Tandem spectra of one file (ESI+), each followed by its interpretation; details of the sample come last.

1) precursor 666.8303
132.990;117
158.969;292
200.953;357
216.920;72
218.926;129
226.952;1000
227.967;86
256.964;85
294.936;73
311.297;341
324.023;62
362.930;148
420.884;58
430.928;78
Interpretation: Reads as inorganic or metal-containing ion. A better scan would help confirm this. (p = 0.78). Observed at 602 s.

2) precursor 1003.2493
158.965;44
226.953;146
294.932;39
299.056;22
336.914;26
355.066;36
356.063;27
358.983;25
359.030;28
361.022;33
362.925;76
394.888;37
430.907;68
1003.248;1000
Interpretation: Reads as siloxane background ion. A better scan would help confirm this. (p = 0.93). Observed at 613 s.

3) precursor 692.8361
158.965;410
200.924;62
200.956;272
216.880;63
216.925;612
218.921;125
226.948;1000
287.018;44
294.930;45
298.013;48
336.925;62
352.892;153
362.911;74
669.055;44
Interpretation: Reads as inorganic or metal-containing ion. (p = 0.80). Observed at 606 s.

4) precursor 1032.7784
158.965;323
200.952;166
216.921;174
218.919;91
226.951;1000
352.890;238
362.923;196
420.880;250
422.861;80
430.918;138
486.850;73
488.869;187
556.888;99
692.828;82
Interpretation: Likely salt cluster ion: C14O14ClF21Na9+. (p = 0.74). Observed at 605 s.

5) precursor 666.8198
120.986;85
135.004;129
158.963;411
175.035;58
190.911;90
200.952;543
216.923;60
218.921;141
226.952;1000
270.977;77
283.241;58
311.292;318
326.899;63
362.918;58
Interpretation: Reads as inorganic or metal-containing ion. (p = 0.80). Observed at 606 s.

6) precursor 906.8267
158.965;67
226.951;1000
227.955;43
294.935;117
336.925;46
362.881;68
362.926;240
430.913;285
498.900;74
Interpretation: Likely salt cluster ion: C13H13O26Na14+. (p = 0.90). Observed at 610 s.

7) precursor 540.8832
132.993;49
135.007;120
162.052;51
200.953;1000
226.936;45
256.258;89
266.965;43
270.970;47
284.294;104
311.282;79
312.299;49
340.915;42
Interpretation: Reads as inorganic or metal-containing ion. (p = 0.80). Observed at 607 s.

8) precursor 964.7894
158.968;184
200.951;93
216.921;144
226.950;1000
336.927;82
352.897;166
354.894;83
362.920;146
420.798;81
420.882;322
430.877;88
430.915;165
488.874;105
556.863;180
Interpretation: Likely salt cluster ion: C13H13O26ClNa15+. (p = 0.72). Observed at 608 s.

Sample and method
Source given for the study: animalia
Mass spectrometer: maXis
Preparation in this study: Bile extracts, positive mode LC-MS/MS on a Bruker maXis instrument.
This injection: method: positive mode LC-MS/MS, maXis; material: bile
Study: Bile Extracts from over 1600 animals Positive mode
Tags: Bile Acids, Animals, Bile Salts
Repository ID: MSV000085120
